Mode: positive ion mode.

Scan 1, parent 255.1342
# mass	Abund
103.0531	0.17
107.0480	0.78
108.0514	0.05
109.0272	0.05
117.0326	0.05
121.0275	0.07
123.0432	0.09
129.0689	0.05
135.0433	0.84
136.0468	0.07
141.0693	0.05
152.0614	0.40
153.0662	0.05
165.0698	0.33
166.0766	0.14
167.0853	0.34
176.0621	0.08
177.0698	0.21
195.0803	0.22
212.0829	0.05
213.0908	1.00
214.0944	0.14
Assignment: Tentative formulas, best first: C17H19O2+ (score 0.50, explains 88%). Observed at 8.8 min.

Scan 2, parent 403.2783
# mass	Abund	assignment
104.0333	0.26	C3H6NO3+
113.0949	0.30	C7H13O+
133.1010	0.22	C10H13+
241.0340	0.12
243.2101	0.09	C18H27+ (C2H12N2O6 lost)
266.2495	0.19	C17H32NO+ (C3H7NO5 lost)
278.2473	0.57	C18H32NO+ (C2H7NO5 lost)
279.2502	0.09
280.2599	0.11	C18H34NO+ (C2H5NO5 lost)
283.0777	0.10
284.2581	0.22	C17H34NO2+ (C3H5NO4 lost)
296.2582	1.00	C18H34NO2+ (C2H5NO4 lost)
297.2615	0.18
307.2245	0.09
314.2691	0.61	C18H36NO3+ (C2H3NO3 lost)
315.2730	0.12
324.2554	0.09
342.2651	0.50	C19H36NO4+ (CH3NO2 lost)
343.2677	0.15
360.2744	0.96	C19H38NO5+ (HNCO lost)
361.2793	0.27
386.2560	0.11	C20H36NO6+ (NH3 lost)
Assignment: Ion C20H39N2O6+, likely [M+H]+ of C20H38N2O6; structure open. Estimated probability 0.84. Observed at 8.9 min.

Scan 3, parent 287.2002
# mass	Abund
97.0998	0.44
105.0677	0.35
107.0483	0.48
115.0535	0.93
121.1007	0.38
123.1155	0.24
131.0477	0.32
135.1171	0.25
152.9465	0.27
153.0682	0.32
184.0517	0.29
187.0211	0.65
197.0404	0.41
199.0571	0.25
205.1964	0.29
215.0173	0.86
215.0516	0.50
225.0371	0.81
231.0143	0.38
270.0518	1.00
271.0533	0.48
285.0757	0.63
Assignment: Low-mass fragments fit 135.1171 C10H15+, 97.0998 C7H13+. Observed at 8.7 min.

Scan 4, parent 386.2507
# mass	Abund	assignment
95.0837	0.25	C7H11+
98.0581	0.12	C5H8NO+
104.0335	0.20	C3H6NO3+
113.0951	0.36	C7H13O+
119.0840	0.13	C9H11+
120.0793	1.00	C8H10N+
121.1021	0.13	C9H13+
133.1011	0.54	C10H13+
136.9733	0.52
145.1001	0.13	C11H13+
159.0918	0.28
177.1278	0.19	C12H17O+
214.9897	0.13
266.2472	0.32	C17H32NO+ (C3H4O5 lost)
278.2477	0.75	C18H32NO+ (C2H4O5 lost)
279.2538	0.18
294.1497	0.19
296.2581	0.69	C18H34NO2+ (C2H2O4 lost)
297.2597	0.26
314.2676	0.39	C18H36NO3+ (C2O3 lost)
342.2626	0.21	C19H36NO4+ (CO2 lost)
386.2555	0.37	C20H36NO6+ (precursor)
Assignment: Ion C20H36NO6+, likely [M+H]+ of C20H35NO6; structure open. Estimated probability 0.74. Observed at 9.4 min.

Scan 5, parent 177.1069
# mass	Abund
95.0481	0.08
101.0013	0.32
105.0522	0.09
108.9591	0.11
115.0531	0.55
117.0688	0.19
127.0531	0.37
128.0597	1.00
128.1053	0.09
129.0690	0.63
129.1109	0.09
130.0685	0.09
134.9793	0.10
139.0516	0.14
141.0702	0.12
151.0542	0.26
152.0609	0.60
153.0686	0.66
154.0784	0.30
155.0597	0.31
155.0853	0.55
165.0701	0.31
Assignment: Low-mass fragments fit 129.1109 C5H13N4+, 105.0522 C4H9O3+. Observed at 8.4 min.

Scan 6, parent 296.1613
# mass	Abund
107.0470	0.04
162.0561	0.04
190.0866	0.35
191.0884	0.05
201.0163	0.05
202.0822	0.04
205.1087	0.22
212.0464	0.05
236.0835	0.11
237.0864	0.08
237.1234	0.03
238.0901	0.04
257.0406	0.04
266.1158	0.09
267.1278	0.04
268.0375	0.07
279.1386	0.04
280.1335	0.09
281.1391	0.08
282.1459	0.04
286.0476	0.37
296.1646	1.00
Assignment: Probably not a sample metabolite as such: calcium adduct ion, CaC13H26N3O2+. Estimated probability 0.63. Observed at 8.9 min.

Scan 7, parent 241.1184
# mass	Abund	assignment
103.0529	0.18	C8H7+ (C8H10O2 lost)
105.0685	0.15	C8H9+ (C8H8O2 lost)
107.0480	0.49	C7H7O+ (C9H10O lost)
123.0432	0.09	C7H7O2+ (C9H10 lost)
135.0433	0.43	C8H7O2+ (C8H10 lost)
135.0798	0.15	C9H11O+ (C7H6O lost)
137.0588	0.10	C8H9O2+ (C8H8 lost)
141.0694	0.11	C11H9+ (C5H8O2 lost)
152.0614	0.22
163.0752	0.25	C10H11O2+ (C6H6 lost)
165.0698	0.40	C13H9+ (C3H8O2 lost)
166.0766	0.14
167.0853	0.22	C13H11+ (C3H6O2 lost)
177.0697	0.13	C14H9+ (C2H8O2 lost)
183.0802	0.15	C13H11O+ (C3H6O lost)
194.0725	0.15
195.0799	0.15	C14H11O+ (C2H6O lost)
197.0598	0.13	C13H9O2+ (C3H8 lost)
211.0753	0.48	C14H11O2+ (C2H6 lost)
212.0828	1.00
213.0893	0.33	C14H13O2+ (C2H4 lost)
241.1222	0.17	C16H17O2+ (precursor)
Assignment: Tentative composition C16H17O2+. May be an in-source fragment. Estimated probability 0.70. Observed at 8.2 min.

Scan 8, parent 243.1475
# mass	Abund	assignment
95.0841	0.23	C7H11+ (C8H8N2O lost)
97.0625	0.17	C6H9O+ (C9H10N2 lost)
98.0582	0.31	C5H8NO+ (C10H11N lost)
103.0535	0.40	C8H7+ (C7H12N2O lost)
105.0688	1.00	C8H9+ (C7H10N2O lost)
106.0727	0.25
107.0467	0.14	C7H7O+ (C8H12N2 lost)
107.0833	0.21	C8H11+ (C7H8N2O lost)
120.0796	0.62	C8H10N+ (C7H9NO lost)
124.9660	0.10
131.9744	0.11
134.9814	0.11
137.9306	0.13
150.9497	0.14
153.0635	0.18
154.0742	0.31
167.0832	0.13	C13H11+ (C2H8N2O lost)
169.0112	0.12
178.1011	0.18
186.9262	0.12
209.0988	0.11
240.0995	0.13
Assignment: Tentative composition C15H19N2O+. Estimated probability 0.57. Observed at 9.3 min.

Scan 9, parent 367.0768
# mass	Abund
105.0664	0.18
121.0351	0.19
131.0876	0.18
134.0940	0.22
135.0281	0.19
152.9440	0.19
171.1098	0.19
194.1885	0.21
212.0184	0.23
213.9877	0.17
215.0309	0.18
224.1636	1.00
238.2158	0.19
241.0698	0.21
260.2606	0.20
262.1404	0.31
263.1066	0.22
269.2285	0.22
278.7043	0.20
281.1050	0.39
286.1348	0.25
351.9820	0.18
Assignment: Ion formula C18H16NaO7+; adduct and structure open. This ion alone may not settle the call. Some main peaks are unassigned, so the spectrum may be mixed. Observed at 8.9 min.

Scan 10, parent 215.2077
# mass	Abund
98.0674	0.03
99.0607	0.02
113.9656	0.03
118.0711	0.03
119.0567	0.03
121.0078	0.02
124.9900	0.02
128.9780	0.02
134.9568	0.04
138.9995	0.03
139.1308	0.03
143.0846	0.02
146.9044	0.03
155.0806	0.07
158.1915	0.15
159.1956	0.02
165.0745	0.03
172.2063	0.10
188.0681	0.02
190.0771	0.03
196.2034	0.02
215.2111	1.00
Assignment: Unassigned. Observed at 9.3 min.

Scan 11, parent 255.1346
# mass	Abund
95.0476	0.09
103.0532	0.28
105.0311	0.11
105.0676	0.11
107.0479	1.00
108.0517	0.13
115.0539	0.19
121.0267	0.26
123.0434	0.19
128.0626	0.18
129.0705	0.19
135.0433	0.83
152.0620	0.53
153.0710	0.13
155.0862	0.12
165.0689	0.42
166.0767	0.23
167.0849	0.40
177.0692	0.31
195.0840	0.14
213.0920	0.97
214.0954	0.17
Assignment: Probably not a sample metabolite as such: calcium adduct ion, CaC14H24Na+. Estimated probability 0.52. Observed at 8.3 min.

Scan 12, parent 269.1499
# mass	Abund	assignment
103.0527	0.13	C8H7+ (C10H14O2 lost)
105.0331	0.04	C7H5O+ (C11H16O lost)
105.0690	0.08	C8H9+ (C10H12O2 lost)
107.0481	0.66	C7H7O+ (C11H14O lost)
109.0273	0.05	C6H5O2+ (C12H16 lost)
121.0274	0.07	C7H5O2+ (C11H16 lost)
123.0426	0.11	C7H7O2+ (C11H14 lost)
135.0434	0.67	C8H7O2+ (C10H14 lost)
136.0461	0.08
143.0858	0.05	C11H11+ (C7H10O2 lost)
152.0605	0.14
165.0708	0.19	C13H9+ (C5H12O2 lost)
166.0774	0.08
167.0853	0.20	C13H11+ (C5H10O2 lost)
176.0639	0.05
177.0697	0.15
195.0807	0.15	C14H11O+ (C4H10O lost)
212.0823	0.10
213.0910	1.00	C14H13O2+ (C4H8 lost)
214.0950	0.15
225.0896	0.09	C15H13O2+ (C3H8 lost)
269.1526	0.16	C18H21O2+ (precursor)
Assignment: Tentative composition C18H21O2+. A better scan would help confirm this. Estimated probability 0.68. Observed at 9.2 min.

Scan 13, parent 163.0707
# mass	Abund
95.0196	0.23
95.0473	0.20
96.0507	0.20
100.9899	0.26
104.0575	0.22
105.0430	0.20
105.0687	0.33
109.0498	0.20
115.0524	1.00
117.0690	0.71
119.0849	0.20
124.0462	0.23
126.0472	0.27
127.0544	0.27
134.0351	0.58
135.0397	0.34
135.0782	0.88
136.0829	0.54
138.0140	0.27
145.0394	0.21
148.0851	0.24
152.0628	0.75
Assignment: Neutral losses: C2H4 to 135.0397. Observed at 8.2 min.

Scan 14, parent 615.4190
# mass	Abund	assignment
102.0661	0.32	C3H8N3O+
124.0797	0.30
133.0853	0.47
135.0909	0.94	C8H11N2+
146.0929	0.13
177.1125	0.15
199.1804	0.49	C11H23N2O+
227.1754	0.94
228.1782	0.13
248.1758	0.84	C14H22N3O+
276.1706	1.00
277.1730	0.15
340.2590	0.45
344.2332	0.17	C20H30N3O2+
389.2542	0.82	C21H33N4O3+
390.2576	0.17
453.3428	0.17
474.3430	0.20
502.3381	0.47
503.3418	0.13
587.4260	0.19	C32H55N6O4+ (CO lost)
615.4218	0.29	C33H55N6O5+ (precursor)
Assignment: [M+H]+ of C33H54N6O5; probably GameXPeptide F, CC(C)CC1NC(=O)C(Cc2ccc(N)cc2)NC(=O)C(CC(C)C)NC(=O)C(CC(C)C)NC(=O)C(CC(C)C)NC1=O or a near isomer. Likely class: Carboxylic acids and derivatives. Estimated probability 0.72. Observed at 8.5 min.
Chance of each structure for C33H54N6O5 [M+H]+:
- GameXPeptide F, CC(C)CC1NC(=O)C(Cc2ccc(N)cc2)NC(=O)C(CC(C)C)NC(=O)C(CC(C)C)NC(=O)C(CC(C)C)NC1=O, p=72%
- not listed, p=28%

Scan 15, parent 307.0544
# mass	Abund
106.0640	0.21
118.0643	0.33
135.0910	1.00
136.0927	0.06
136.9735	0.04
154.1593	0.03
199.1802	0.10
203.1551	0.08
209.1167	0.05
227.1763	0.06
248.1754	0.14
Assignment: Tentative formulas, best first: C14H15N2O2S2+ (score 0.10, explains 57%). Observed at 8.5 min.

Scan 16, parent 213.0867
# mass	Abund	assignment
98.0588	0.67
103.0519	0.33	C8H7+ (C6H6O2 lost)
107.0484	0.76	C7H7O+ (C7H6O lost)
114.0919	0.25
115.0533	0.40	C9H7+ (C5H6O2 lost)
128.0614	0.25
134.0359	0.29
135.0441	0.38	C8H7O2+ (C6H6 lost)
141.0693	0.32	C11H9+ (C3H4O2 lost)
151.0525	0.21	C12H7+ (C2H6O2 lost)
152.0612	0.41
153.0667	0.29
154.0745	0.30
155.0848	0.21	C12H11+ (C2H2O2 lost)
155.1528	0.25
165.0701	0.79	C13H9+ (CH4O2 lost)
166.0757	0.31
167.0857	0.21	C13H11+ (CH2O2 lost)
176.0609	0.30
183.0812	0.46	C13H11O+ (CH2O lost)
194.0718	0.21
211.0752	1.00
Assignment: Ion formula C14H13O2+; adduct and structure open. Estimated probability 0.92. Observed at 8.2 min.

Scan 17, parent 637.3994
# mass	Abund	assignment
99.0791	0.09	C6H11O+
102.0663	0.61	C3H8N3O+
111.0714	0.05
113.0585	0.06
115.0743	0.07	C6H11O2+
117.0903	0.13	C6H13O2+
124.0798	0.61
131.0695	0.06	C6H11O3+
133.0852	1.00
144.0760	0.27
146.0931	0.30
155.0983	0.17
157.1218	0.05	C9H17O2+
166.0901	0.18
168.1064	0.11
177.1125	0.37
188.1035	0.11
190.1196	0.07
199.1257	0.06
210.1151	0.07
221.1387	0.10
232.1297	0.06
Assignment: [M+Na]+ of C33H54N6O5; a weak lead is GameXPeptide F, CC(C)CC1NC(=O)C(Cc2ccc(N)cc2)NC(=O)C(CC(C)C)NC(=O)C(CC(C)C)NC(=O)C(CC(C)C)NC1=O or something close to it. Likely class: Carboxylic acids and derivatives. This ion alone may not settle the call. Estimated probability 0.64. Observed at 8.5 min.

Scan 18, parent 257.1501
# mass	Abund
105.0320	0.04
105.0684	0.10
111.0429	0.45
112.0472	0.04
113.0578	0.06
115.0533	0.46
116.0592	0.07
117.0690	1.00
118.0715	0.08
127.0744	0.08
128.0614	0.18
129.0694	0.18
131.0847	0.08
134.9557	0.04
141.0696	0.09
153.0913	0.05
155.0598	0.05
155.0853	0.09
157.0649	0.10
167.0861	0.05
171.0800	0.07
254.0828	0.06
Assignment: Tentative formulas, best first: C17H21O2+ (score 0.42, explains 83%). Observed at 8.5 min.

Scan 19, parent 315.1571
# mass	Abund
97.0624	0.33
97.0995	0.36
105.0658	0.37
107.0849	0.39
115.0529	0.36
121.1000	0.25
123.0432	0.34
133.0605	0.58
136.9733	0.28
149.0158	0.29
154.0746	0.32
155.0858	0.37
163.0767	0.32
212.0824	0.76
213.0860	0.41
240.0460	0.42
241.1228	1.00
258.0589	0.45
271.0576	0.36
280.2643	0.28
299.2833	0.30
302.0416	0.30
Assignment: Tentative composition C19H23O4+. Some main peaks are unassigned, so the spectrum may be mixed. Observed at 8.2 min.

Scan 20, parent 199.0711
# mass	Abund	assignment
98.0577	0.18
100.0731	0.14
103.0519	0.16	C8H7+ (C5H4O2 lost)
116.0574	0.15
117.0314	0.11	C8H5O+ (C5H6O lost)
127.0548	0.12	C10H7+ (C3H4O2 lost)
128.0603	0.31
129.0716	0.11
141.0701	0.09	C11H9+ (C2H2O2 lost)
151.0537	0.17	C12H7+ (CH4O2 lost)
152.0613	1.00
153.0681	0.38	C12H9+ (CH2O2 lost)
154.0739	0.15
155.0592	0.10
165.0704	0.65
166.0745	0.12
167.0855	0.15
176.0633	0.19
179.0612	0.13
181.0645	0.28	C13H9O+ (H2O lost)
195.0731	0.15
197.1260	0.09
Assignment: Tentative composition C13H11O2+. Estimated probability 0.87. Observed at 8.8 min.

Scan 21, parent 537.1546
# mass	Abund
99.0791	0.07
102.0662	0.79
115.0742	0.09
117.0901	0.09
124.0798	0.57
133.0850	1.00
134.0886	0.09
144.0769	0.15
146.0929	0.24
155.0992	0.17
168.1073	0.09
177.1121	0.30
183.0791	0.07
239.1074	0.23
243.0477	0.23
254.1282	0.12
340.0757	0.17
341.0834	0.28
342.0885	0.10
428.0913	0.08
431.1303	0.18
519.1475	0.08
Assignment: Tentative formulas, best first: C27H23F2N4O6+ (score 0.10, explains 100%). Observed at 8.4 min.

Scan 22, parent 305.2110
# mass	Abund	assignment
95.0840	0.32	C7H11+
97.0633	0.13	C6H9O+
97.1000	0.53	C7H13+
98.1041	0.04
105.0691	0.04
107.0845	0.11	C8H11+ (C11H18O3 lost)
109.1002	0.19	C8H13+ (C11H16O3 lost)
111.0793	0.07	C7H11O+ (C12H18O2 lost)
111.1157	0.14	C8H15+ (C11H14O3 lost)
119.0840	0.04
121.1003	0.17	C9H13+ (C10H16O3 lost)
123.1159	0.12	C9H15+ (C10H14O3 lost)
125.0952	0.05	C8H13O+ (C11H16O2 lost)
133.1001	0.06	C10H13+ (C9H16O3 lost)
135.1165	0.12	C10H15+ (C9H14O3 lost)
139.1108	0.04	C9H15O+ (C10H14O2 lost)
149.1329	0.06	C11H17+ (C8H12O3 lost)
259.2090	0.30
260.2113	0.06
287.2039	1.00
288.2070	0.15
289.2036	0.04
Assignment: Tentative composition C19H29O3+. A better scan would help confirm this. Estimated probability 0.76. Observed at 8.7 min.

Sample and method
Organism: Photorhabdus or Xenorhabdus
Instrument: impact
Preparation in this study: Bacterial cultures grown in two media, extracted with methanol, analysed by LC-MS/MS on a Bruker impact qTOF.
Extract: methanol
Method: Bruker impact qTOF LC-MS/MS
Material: bacterial culture extract
Dataset: PhotoXeno Thai screen
Tags: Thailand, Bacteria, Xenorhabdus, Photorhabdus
